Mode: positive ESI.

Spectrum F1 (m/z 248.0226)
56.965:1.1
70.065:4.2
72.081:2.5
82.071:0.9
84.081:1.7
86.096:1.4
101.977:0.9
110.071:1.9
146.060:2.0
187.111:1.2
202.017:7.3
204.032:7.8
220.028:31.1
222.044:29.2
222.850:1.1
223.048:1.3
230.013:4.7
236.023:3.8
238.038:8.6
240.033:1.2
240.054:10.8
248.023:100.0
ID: Likely calcium adduct ion: CaC10H10NO4+. Confidence 0.82. Elutes at 143 s.

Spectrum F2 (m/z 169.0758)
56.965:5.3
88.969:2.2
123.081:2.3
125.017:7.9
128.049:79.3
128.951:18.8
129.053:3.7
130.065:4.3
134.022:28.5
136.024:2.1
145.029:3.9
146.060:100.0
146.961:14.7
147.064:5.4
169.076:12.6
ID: Likely calcium adduct ion: CaC5H13N4+. Confidence 0.74. Elutes at 143 s.

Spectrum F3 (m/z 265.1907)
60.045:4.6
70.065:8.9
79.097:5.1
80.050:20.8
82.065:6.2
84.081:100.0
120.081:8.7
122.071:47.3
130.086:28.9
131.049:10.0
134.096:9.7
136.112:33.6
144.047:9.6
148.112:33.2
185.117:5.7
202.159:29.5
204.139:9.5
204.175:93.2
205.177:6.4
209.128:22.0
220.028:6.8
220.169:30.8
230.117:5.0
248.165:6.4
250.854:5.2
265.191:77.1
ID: Tentative composition C15H25N2O2+. Confidence 0.79. Elutes at 138 s.
Peak formulas, by exact mass: 265.191 C15H25N2O2+ (precursor); 248.165 C15H22NO2+ loss of NH3; 220.169 C14H22NO+ loss of CH3NO; 209.128 C11H17N2O2+ loss of C4H8; 204.175 C14H22N+ loss of CH3NO2; 204.139 C13H18NO+ loss of C2H7NO; 202.159 C14H20N+ loss of CH5NO2; 148.112 C10H14N+ loss of C5H11NO2; 136.112 C9H14N+ loss of C6H11NO2; 134.096 C9H12N+ loss of C6H13NO2; 131.049 C9H7O+ loss of C6H18N2O; 130.086 C6H12NO2+ loss of C9H13N; 120.081 C8H10N+ loss of C7H15NO2; 84.081 C5H10N+ loss of C10H15NO2; 82.065 C5H8N+ loss of C10H17NO2; 80.050 C5H6N+ loss of C10H19NO2; 70.065 C4H8N+ loss of C11H17NO2; 60.045 C2H6NO+

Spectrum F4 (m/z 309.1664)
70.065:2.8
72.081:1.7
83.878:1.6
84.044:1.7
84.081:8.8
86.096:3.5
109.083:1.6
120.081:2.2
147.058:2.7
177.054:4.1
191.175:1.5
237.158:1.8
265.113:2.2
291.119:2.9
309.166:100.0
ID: Low-mass fragments fit 86.096 C5H12N+, 84.081 C5H10N+, 84.044 C4H6NO+, 72.081 C4H10N+, 70.065 C4H8N+. Elutes at 140 s.

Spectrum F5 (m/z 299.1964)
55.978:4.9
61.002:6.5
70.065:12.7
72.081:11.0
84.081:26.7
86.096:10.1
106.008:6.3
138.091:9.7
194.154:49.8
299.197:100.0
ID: Tentative composition C15H27N2O4+. Confidence 0.89. Elutes at 136 s.
Peak formulas, by exact mass: 299.197 C15H27N2O4+ (precursor); 194.154 C12H20NO+ loss of C3H7NO3; 138.091 C8H12NO+ loss of C7H15NO3; 86.096 C5H12N+; 84.081 C5H10N+; 72.081 C4H10N+; 70.065 C4H8N+

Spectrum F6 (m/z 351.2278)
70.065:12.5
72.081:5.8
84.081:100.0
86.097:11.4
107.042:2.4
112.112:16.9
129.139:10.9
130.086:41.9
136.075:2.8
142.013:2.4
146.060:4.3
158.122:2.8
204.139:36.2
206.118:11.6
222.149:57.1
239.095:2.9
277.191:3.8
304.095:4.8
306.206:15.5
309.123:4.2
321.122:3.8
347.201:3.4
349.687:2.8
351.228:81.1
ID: Precursor loses CH3NO to 306.206. Formula candidates: C19H31N2O4+ (score 0.64, explains 82%). The first would be C19H30N2O4 as [M+H]+. If C19H31N2O4+: main product ions: 306.206 C18H28NO3+, 222.149 C13H20NO2+, 206.118 C12H16NO2+, 204.139 C13H18NO+, 146.060 C9H8NO+, 130.086 C6H12NO2+, 129.139 C7H17N2+, 112.112 C7H14N+, 86.097 C5H12N+, 84.081 C5H10N+, 72.081 C4H10N+, 70.065 C4H8N+. Elutes at 135 s.

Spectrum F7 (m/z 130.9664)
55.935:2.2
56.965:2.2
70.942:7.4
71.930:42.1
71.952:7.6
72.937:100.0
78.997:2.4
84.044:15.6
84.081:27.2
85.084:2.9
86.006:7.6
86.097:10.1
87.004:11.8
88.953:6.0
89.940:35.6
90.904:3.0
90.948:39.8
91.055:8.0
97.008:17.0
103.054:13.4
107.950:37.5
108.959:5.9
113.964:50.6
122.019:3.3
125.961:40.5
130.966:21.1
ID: Reads as inorganic or metal-containing ion. Confidence 0.80. Elutes at 136 s.

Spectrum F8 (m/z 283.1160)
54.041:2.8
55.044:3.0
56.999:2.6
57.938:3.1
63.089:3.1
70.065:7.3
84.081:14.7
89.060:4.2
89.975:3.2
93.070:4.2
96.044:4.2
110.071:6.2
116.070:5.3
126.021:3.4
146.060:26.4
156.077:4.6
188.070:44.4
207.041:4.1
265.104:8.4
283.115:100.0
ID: Low-mass fragments fit 156.077 C6H10N3O2+, 116.070 C5H10NO2+, 110.071 C5H8N3+, 96.044 C5H6NO+, 93.070 C7H9+, 89.060 C4H9O2+, 84.081 C5H10N+, 70.065 C4H8N+. Formula candidates: C13H16N4NaO2+ (score 0.11, explains 73%). Elutes at 139 s.

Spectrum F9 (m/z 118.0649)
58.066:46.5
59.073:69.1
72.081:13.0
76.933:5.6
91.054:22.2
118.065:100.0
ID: Composition C8H8N+; not identified further. Elutes at 143 s.

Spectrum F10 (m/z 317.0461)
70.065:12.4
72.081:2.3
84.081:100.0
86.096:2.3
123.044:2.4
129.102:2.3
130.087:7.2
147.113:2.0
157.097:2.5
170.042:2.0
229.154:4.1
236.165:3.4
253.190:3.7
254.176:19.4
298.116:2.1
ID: Low-mass fragments fit 84.081 C5H10N+, 70.065 C4H8N+. Elutes at 143 s.

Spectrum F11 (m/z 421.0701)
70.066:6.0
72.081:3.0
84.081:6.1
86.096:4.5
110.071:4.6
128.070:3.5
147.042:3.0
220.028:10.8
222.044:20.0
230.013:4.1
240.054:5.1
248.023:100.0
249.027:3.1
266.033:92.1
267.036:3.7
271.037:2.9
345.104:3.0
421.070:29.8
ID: Low-mass fragments fit 84.081 C5H10N+, 70.066 C4H8N+. Elutes at 144 s.

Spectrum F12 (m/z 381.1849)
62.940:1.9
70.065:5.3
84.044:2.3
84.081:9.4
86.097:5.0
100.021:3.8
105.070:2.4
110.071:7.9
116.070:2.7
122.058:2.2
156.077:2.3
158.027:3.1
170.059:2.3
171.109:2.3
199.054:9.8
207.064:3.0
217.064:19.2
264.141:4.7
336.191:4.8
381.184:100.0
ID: Low-mass fragments fit 116.070 C5H10NO2+, 110.071 C5H8N3+, 105.070 C8H9+, 86.097 C5H12N+, 84.081 C5H10N+, 84.044 C4H6NO+, 70.065 C4H8N+. Elutes at 138 s.

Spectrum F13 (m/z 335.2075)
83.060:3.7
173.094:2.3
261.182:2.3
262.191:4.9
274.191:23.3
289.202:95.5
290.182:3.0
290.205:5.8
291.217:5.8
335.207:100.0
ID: Precursor loses CH2O2 to 289.202. Formula candidates: C17H27N4O3+ (score 0.85, explains 81%); C16H31O7+ (score 0.15, explains 36%). The first would be C17H26N4O3 as [M+H]+. If C17H27N4O3+: main product ions: 291.217 C16H27N4O+, 289.202 C16H25N4O+, 274.191 C16H24N3O+, 262.191 C15H24N3O+. Elutes at 138 s.

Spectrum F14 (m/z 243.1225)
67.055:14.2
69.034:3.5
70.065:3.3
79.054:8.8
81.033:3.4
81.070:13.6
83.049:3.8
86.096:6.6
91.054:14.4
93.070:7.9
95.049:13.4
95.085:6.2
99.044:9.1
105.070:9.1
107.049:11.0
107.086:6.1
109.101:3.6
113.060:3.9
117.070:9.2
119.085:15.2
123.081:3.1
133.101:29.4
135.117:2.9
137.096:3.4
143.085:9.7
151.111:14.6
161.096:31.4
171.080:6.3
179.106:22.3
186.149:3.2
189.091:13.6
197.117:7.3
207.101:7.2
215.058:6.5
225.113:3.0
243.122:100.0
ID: Precursor loses CH2O2 to 197.117, 3 H2O to 189.091, CH2O2 + H2O to 179.106, C6H10O5 to 81.070. Low-mass fragments fit 151.111 C10H15O+, 137.096 C9H13O+, 135.117 C10H15+, 133.101 C10H13+, 123.081 C8H11O+, 119.085 C9H11+, 113.060 C6H9O2+, 109.101 C8H13+, 107.086 C8H11+, 107.049 C7H7O+, 105.070 C8H9+, 99.044 C5H7O2+, 95.085 C7H11+, 95.049 C6H7O+, 93.070 C7H9+, 91.054 C7H7+, 86.096 C5H12N+, 83.049 C5H7O+, 81.070 C6H9+, 81.033 C5H5O+, 79.054 C6H7+, 70.065 C4H8N+, 69.034 C4H5O+, 67.055 C5H7+. Elutes at 144 s.

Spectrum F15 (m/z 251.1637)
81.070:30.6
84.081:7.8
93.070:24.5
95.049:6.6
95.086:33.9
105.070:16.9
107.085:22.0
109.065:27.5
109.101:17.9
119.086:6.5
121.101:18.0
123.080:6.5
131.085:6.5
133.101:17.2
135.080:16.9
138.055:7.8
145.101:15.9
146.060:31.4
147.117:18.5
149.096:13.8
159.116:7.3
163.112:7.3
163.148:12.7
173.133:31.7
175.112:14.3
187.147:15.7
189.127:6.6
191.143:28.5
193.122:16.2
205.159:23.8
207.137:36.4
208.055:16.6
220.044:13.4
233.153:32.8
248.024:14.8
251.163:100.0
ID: Precursor loses H2O to 233.153, CH2O2 to 205.159, C2H4O2 to 191.143, CH2O2 + H2O to 187.147. Low-mass fragments fit 173.133 C13H17+, 163.148 C12H19+, 163.112 C11H15O+, 159.116 C12H15+, 147.117 C11H15+, 145.101 C11H13+, 135.080 C9H11O+, 133.101 C10H13+, 131.085 C10H11+, 123.080 C8H11O+, 121.101 C9H13+, 119.086 C9H11+, 109.101 C8H13+, 109.065 C7H9O+, 107.085 C8H11+, 105.070 C8H9+, 95.086 C7H11+, 93.070 C7H9+, 84.081 C5H10N+, 81.070 C6H9+. Elutes at 142 s.

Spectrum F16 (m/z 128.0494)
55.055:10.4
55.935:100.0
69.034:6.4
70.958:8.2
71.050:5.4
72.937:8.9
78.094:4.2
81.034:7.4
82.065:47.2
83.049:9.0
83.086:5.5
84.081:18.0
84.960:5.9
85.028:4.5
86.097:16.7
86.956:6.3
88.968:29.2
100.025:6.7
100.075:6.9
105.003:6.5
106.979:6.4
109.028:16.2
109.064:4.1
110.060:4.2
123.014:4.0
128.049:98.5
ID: Composition C9H6N+; not identified further. Another ion of the same compound would help confirm this. Much of the strong signal is not assigned to this ion. Elutes at 137 s.

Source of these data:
Organism: Mus musculus
Instrument: Q Exactive
Strain: C57BL/6N
Material: stool
Time: post stress
Sleep: ad libitum
Treatment: MV
Latitude and longitude as deposited: 42.06 N, 87.67 W
Extract: methanol-water (1:1)
Method: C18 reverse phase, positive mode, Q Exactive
Dataset: ONR Primary - Stool
